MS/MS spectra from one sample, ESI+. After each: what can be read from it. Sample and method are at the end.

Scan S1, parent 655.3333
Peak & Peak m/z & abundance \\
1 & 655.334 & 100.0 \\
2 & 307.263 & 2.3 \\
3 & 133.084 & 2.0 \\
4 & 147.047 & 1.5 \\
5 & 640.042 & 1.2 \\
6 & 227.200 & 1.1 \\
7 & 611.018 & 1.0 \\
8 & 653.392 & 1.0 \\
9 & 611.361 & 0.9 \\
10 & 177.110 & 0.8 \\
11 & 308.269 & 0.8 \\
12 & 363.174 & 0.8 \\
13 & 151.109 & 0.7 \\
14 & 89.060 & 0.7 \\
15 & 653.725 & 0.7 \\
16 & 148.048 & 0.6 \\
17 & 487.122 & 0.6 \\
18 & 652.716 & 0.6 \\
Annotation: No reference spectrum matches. No confident formula. Small ions: 89.060 C4H9O2+. Often a marker: 89.060 (polyethylene glycol unit); isomers are possible. RT 7.5 min.

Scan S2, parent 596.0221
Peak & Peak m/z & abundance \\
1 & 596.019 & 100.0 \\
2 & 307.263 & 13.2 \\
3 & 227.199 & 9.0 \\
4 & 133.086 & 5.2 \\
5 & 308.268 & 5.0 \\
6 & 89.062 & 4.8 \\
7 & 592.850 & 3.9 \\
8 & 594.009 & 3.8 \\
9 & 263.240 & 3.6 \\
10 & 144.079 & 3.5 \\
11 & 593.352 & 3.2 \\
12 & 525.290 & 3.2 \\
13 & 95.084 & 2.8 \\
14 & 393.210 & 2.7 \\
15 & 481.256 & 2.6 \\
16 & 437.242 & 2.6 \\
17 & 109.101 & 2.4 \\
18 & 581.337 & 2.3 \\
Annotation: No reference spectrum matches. No confident formula. Small ions: 133.086 C6H13O3+, 109.101 C8H13+. Often a marker: 133.086 (polyethylene glycol unit); isomers are possible. RT 7.5 min.

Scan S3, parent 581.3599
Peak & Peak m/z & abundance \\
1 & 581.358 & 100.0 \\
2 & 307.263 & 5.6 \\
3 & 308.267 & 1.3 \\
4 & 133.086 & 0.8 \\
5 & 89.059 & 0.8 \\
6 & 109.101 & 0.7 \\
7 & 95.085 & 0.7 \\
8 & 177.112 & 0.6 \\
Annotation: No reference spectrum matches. No confident formula. Small ions: 109.101 C8H13+, 95.085 C7H11+, 89.059 C4H9O2+. RT 7.9 min.

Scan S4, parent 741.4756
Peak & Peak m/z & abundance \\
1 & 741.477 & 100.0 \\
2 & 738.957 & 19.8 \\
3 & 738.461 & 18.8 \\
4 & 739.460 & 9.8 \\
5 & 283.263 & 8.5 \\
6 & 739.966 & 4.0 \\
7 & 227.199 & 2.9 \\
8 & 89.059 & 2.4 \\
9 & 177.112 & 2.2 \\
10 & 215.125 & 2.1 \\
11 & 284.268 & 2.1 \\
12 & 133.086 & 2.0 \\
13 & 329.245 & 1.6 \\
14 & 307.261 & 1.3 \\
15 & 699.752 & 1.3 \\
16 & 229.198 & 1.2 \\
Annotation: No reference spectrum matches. No confident formula. Small ions: 133.086 C6H13O3+, 89.059 C4H9O2+. RT 7.8 min.

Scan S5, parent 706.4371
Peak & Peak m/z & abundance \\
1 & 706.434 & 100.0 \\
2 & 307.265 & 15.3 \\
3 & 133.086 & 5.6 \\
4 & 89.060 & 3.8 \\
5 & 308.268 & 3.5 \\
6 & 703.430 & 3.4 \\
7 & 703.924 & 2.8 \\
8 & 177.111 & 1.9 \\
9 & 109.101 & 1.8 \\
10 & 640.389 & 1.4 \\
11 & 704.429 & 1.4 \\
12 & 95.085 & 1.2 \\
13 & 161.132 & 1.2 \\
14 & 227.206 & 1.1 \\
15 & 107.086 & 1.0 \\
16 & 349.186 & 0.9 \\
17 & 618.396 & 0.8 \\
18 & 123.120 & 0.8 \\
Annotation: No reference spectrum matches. No confident formula. Small ions: 161.132 C12H17+, 109.101 C8H13+, 95.085 C7H11+, 89.060 C4H9O2+. Often a marker: 89.060 (polyethylene glycol unit); isomers are possible. RT 7.6 min.

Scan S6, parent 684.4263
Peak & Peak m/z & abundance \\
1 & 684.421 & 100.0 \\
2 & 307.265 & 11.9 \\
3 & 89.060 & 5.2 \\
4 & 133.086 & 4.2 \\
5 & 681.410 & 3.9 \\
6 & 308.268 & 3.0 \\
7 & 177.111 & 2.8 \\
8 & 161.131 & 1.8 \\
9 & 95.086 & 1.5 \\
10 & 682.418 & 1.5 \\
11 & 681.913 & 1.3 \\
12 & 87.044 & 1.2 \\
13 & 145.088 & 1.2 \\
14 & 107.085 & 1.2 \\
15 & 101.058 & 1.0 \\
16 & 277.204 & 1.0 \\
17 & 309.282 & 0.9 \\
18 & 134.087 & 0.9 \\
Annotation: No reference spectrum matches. No confident formula. Small ions: 133.086 C6H13O3+, 107.085 C8H11+, 89.060 C4H9O2+. Often a marker: 133.086 (polyethylene glycol unit), 89.060 (polyethylene glycol unit); isomers are possible. RT 7.6 min.

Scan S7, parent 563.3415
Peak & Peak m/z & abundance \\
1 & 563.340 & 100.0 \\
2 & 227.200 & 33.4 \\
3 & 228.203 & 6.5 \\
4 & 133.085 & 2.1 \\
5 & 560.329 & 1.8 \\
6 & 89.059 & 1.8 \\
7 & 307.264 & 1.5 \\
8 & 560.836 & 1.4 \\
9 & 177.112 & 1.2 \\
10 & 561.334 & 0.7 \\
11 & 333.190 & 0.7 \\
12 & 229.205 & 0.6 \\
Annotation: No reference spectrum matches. No confident formula. Small ions: 133.085 C6H13O3+, 89.059 C4H9O2+. RT 6.9 min.

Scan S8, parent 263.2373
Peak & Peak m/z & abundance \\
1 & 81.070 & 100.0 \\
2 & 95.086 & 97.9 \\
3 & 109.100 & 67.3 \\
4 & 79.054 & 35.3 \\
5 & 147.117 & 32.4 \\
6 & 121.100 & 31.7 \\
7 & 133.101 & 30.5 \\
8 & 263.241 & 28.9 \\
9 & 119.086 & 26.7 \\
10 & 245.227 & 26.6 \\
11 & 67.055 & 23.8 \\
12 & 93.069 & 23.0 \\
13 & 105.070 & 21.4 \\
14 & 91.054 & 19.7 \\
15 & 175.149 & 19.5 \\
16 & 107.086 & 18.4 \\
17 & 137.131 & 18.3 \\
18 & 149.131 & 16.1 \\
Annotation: Composition C18H31O+; not identified further. Class: Fatty Acyls. Estimated probability 1.00. RT 7.6 min.
Peaks:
- m/z 147.117 C11H15+
- m/z 133.101 C10H13+
- m/z 121.100 C9H13+
- m/z 109.100 C8H13+
- m/z 105.070 C8H9+
- m/z 95.086 C7H11+
- m/z 93.069 C7H9+
- m/z 91.054 C7H7+
- m/z 81.070 C6H9+
- m/z 79.054 C6H7+

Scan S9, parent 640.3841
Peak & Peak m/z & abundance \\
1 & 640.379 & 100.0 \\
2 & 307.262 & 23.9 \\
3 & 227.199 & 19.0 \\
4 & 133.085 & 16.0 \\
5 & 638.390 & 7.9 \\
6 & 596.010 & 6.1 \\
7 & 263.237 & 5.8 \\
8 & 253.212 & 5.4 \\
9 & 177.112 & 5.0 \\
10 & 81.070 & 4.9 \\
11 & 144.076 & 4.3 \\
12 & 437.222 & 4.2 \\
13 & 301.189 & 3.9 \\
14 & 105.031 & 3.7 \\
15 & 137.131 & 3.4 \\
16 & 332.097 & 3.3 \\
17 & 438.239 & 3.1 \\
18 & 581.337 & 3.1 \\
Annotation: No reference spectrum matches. No confident formula. Small ions: 144.076 C5H10N3O2+, 133.085 C6H13O3+. Often a marker: 133.085 (polyethylene glycol unit); isomers are possible. RT 7.5 min.

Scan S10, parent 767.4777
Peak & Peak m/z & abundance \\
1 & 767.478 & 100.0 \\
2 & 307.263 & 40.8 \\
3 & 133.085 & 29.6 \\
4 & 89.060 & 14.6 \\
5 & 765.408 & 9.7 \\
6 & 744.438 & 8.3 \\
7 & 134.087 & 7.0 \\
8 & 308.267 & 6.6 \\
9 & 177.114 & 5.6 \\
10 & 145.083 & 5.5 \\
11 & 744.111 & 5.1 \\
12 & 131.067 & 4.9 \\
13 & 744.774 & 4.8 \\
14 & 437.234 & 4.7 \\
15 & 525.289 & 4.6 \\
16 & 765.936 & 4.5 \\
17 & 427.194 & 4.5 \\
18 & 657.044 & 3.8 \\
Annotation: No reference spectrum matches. No confident formula. Small ions: 133.085 C6H13O3+, 89.060 C4H9O2+. Often a marker: 133.085 (polyethylene glycol unit), 89.060 (polyethylene glycol unit); isomers are possible. RT 6.4 min.

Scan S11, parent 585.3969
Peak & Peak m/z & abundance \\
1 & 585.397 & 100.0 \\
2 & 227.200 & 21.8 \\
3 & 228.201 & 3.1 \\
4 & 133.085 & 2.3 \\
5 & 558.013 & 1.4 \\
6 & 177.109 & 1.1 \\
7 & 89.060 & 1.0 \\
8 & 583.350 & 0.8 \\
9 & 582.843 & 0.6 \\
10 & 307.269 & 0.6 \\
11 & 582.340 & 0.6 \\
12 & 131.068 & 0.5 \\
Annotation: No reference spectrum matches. No confident formula. Small ions: 133.085 C6H13O3+. RT 6.9 min.

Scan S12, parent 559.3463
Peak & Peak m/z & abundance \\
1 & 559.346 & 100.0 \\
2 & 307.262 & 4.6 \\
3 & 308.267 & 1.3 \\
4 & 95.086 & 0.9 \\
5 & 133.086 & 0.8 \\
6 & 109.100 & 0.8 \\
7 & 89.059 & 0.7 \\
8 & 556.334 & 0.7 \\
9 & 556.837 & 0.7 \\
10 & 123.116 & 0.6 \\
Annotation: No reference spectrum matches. No confident formula. Small ions: 133.086 C6H13O3+, 123.116 C9H15+, 95.086 C7H11+, 89.059 C4H9O2+. Often a marker: 133.086 (polyethylene glycol unit), 89.059 (polyethylene glycol unit); isomers are possible. RT 7.9 min.

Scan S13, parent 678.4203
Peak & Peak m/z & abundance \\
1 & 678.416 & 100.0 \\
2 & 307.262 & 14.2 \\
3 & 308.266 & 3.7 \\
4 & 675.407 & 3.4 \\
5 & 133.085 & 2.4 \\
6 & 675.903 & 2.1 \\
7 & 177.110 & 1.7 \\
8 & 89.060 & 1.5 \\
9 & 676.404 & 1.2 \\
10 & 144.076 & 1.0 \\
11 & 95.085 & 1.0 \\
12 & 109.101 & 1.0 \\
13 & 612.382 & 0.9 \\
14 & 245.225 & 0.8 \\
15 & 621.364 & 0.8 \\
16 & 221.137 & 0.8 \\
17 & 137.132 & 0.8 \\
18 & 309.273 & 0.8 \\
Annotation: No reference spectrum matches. No confident formula. Small ions: 144.076 C5H10N3O2+, 137.132 C10H17+, 109.101 C8H13+, 95.085 C7H11+, 89.060 C4H9O2+. RT 6.8 min.

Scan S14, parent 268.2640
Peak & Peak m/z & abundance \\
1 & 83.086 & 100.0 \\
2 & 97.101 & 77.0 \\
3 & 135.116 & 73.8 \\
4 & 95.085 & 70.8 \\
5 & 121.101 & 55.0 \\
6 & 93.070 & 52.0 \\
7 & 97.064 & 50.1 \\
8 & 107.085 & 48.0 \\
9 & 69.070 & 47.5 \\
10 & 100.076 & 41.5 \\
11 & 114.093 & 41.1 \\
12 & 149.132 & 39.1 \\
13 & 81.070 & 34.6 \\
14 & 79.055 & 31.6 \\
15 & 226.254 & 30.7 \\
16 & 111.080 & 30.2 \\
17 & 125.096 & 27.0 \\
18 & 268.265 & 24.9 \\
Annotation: Likely formula C17H33NO ([M+H]+, ion C17H34NO+). Estimated probability 0.88. RT 7.7 min.
Peaks:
- m/z 268.265 precursor
- m/z 135.116 C10H15+
- m/z 125.096 C8H13O+
- m/z 121.101 C9H13+
- m/z 111.080 C7H11O+
- m/z 107.085 C8H11+
- m/z 100.076 C5H10NO+
- m/z 97.101 C7H13+
- m/z 97.064 C6H9O+
- m/z 95.085 C7H11+
- m/z 93.070 C7H9+
- m/z 83.086 C6H11+
- m/z 81.070 C6H9+
- m/z 79.055 C6H7+
- m/z 69.070 C5H9+

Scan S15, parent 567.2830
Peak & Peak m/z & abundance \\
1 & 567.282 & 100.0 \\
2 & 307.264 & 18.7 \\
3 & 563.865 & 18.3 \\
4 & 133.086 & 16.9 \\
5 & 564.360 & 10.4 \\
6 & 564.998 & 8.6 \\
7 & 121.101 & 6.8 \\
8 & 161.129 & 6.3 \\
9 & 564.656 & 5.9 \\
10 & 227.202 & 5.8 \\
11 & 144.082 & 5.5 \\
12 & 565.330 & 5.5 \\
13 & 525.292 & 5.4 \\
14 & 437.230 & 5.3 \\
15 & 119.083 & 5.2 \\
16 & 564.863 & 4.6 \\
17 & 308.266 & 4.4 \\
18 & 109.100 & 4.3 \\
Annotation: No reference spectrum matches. No confident formula. Small ions: 133.086 C6H13O3+, 121.101 C9H13+, 109.100 C8H13+. Often a marker: 133.086 (polyethylene glycol unit); isomers are possible. RT 7.5 min.

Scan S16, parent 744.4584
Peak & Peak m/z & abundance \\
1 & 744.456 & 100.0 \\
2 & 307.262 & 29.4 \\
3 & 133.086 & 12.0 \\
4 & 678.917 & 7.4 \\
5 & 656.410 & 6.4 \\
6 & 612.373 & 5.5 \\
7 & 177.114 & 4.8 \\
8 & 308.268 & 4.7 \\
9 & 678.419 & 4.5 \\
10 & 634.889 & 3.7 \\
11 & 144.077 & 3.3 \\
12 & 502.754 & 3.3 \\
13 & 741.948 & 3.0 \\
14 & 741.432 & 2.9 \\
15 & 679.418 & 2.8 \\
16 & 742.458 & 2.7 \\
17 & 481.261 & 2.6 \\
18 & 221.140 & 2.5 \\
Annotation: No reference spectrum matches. No confident formula. Small ions: 144.077 C5H10N3O2+, 133.086 C6H13O3+. Often a marker: 133.086 (polyethylene glycol unit); isomers are possible. RT 6.8 min.

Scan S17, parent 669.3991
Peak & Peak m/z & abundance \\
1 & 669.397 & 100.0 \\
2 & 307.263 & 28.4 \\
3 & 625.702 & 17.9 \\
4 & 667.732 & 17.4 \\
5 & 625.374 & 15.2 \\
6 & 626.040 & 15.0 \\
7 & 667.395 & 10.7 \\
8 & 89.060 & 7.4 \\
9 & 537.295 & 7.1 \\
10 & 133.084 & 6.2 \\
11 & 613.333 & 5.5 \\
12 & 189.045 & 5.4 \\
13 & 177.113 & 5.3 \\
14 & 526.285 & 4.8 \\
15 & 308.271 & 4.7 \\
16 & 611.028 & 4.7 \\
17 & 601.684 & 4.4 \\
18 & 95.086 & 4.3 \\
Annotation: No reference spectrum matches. No confident formula. Losses from the precursor: C4H8 to 613.333. Small ions: 95.086 C7H11+. RT 7.5 min.

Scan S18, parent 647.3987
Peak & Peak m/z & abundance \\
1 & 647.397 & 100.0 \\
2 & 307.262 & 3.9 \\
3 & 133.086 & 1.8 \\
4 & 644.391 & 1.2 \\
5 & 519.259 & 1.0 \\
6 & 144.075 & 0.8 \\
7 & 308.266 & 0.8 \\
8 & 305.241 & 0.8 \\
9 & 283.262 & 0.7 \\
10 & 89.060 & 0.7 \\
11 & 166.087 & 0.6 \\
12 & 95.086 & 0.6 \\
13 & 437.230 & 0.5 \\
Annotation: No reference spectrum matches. No confident formula. Small ions: 133.086 C6H13O3+, 89.060 C4H9O2+. Often a marker: 133.086 (polyethylene glycol unit), 89.060 (polyethylene glycol unit); isomers are possible. RT 7.9 min.

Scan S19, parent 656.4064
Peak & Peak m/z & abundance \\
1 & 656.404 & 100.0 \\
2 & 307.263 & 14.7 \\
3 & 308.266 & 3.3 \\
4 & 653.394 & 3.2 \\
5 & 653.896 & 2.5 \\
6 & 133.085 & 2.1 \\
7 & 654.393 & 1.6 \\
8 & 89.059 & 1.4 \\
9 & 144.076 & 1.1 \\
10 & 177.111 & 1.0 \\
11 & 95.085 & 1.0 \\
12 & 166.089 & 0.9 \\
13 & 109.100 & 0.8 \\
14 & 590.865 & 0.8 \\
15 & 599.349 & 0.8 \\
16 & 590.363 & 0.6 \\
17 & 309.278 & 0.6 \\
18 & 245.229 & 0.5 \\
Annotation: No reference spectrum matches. No confident formula. Small ions: 144.076 C5H10N3O2+, 95.085 C7H11+, 89.059 C4H9O2+. RT 6.8 min.

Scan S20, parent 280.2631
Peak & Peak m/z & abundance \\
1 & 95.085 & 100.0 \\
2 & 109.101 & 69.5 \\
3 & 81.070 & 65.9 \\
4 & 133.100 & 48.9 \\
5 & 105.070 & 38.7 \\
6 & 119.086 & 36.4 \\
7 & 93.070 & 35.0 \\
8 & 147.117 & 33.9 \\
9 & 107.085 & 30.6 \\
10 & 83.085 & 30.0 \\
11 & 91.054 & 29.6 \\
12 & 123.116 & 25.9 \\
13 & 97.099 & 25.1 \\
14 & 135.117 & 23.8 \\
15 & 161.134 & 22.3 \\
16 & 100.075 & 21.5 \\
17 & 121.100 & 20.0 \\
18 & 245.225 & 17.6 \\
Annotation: Composition C18H34NO+; not identified further. Class: Fatty Acyls. Estimated probability 1.00. RT 6.4 min.
Peaks:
- m/z 245.225 C18H29+ loss of H2O + NH3
- m/z 147.117 C11H15+
- m/z 135.117 C10H15+
- m/z 133.100 C10H13+
- m/z 123.116 C9H15+
- m/z 121.100 C9H13+
- m/z 119.086 C9H11+
- m/z 109.101 C8H13+
- m/z 107.085 C8H11+
- m/z 105.070 C8H9+
- m/z 100.075 C5H10NO+
- m/z 95.085 C7H11+
- m/z 93.070 C7H9+
- m/z 91.054 C7H7+
- m/z 83.085 C6H11+
- m/z 81.070 C6H9+

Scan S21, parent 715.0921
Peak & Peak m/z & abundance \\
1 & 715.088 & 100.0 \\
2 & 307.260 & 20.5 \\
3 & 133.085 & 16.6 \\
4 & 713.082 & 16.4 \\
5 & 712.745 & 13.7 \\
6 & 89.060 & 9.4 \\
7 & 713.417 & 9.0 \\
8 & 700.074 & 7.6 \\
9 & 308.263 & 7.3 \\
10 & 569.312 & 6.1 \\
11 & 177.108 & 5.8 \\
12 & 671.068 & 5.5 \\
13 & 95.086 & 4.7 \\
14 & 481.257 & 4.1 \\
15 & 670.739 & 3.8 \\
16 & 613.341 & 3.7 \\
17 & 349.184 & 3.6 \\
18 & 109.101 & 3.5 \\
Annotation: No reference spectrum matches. No confident formula. Small ions: 109.101 C8H13+, 89.060 C4H9O2+. Often a marker: 89.060 (polyethylene glycol unit); isomers are possible. RT 6.4 min.

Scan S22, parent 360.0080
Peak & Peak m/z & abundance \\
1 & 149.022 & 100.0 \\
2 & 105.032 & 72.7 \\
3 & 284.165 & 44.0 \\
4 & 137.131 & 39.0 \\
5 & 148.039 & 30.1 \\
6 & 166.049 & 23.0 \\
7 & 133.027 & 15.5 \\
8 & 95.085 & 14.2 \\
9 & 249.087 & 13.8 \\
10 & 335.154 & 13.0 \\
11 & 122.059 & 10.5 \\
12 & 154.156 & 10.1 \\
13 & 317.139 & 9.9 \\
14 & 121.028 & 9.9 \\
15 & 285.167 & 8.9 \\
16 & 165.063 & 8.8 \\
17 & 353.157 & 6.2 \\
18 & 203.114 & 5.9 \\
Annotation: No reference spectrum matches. No confident formula. Small ions: 95.085 C7H11+. RT 6.2 min.

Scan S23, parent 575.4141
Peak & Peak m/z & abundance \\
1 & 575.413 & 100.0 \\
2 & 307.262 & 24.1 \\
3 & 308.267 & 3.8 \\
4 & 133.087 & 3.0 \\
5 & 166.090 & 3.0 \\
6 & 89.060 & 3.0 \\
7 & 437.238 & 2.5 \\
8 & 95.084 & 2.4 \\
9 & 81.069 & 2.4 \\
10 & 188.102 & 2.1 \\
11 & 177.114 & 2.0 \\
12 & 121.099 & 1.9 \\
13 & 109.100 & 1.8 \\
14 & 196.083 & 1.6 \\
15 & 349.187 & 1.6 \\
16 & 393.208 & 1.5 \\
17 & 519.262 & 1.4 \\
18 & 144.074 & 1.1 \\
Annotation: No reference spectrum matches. No confident formula. Small ions: 89.060 C4H9O2+, 81.069 C6H9+. RT 7.9 min.

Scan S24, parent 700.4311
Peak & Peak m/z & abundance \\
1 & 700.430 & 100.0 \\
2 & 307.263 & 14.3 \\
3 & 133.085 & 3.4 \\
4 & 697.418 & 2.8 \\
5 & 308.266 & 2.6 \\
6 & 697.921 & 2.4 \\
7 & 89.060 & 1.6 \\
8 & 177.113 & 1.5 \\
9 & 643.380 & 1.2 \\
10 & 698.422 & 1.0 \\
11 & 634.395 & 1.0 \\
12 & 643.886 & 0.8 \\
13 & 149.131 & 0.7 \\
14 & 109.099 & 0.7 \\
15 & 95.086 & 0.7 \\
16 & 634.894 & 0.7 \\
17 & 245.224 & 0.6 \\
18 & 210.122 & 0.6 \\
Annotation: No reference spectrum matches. No confident formula. Small ions: 149.131 C11H17+, 133.085 C6H13O3+, 89.060 C4H9O2+. Often a marker: 133.085 (polyethylene glycol unit); isomers are possible. RT 6.8 min.

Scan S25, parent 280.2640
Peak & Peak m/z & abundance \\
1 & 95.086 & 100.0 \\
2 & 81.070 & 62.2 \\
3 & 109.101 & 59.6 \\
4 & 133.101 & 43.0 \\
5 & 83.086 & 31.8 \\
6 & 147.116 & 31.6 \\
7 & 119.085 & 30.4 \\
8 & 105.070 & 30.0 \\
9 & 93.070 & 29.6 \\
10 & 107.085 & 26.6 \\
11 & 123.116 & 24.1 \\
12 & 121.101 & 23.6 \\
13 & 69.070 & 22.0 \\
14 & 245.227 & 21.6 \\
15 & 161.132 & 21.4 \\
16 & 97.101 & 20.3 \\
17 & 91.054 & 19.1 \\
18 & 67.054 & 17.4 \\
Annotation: Tentatively the lipid FA 18:2 amide (C18H33NO, [M+H]+). Estimated probability 0.56. RT 7.5 min.
Peaks:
- m/z 147.116 C11H15+
- m/z 133.101 C10H13+
- m/z 123.116 C9H15+
- m/z 121.101 C9H13+
- m/z 119.085 C9H11+
- m/z 109.101 C8H13+
- m/z 107.085 C8H11+
- m/z 105.070 C8H9+
- m/z 97.101 C7H13+
- m/z 95.086 C7H11+
- m/z 93.070 C7H9+
- m/z 91.054 C7H7+
- m/z 83.086 C6H11+
- m/z 81.070 C6H9+
- m/z 69.070 C5H9+
- m/z 67.054 C5H7+

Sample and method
Source given for the study: Marine Sediment
Mass spectrometer: impact
Study design: Marine reef sediment samples were extracted with methanol and profiled by untargeted LC-MS/MS for a molecular networking survey. No experimental treatment groups are defined; samples are environmental sediments with solvent blanks and standard mixes.
Material: marine reef sediment
Extract: 50% methanol
Method: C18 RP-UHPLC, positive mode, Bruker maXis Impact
Study: SEED Sediment Samples Dec 2018
MassIVE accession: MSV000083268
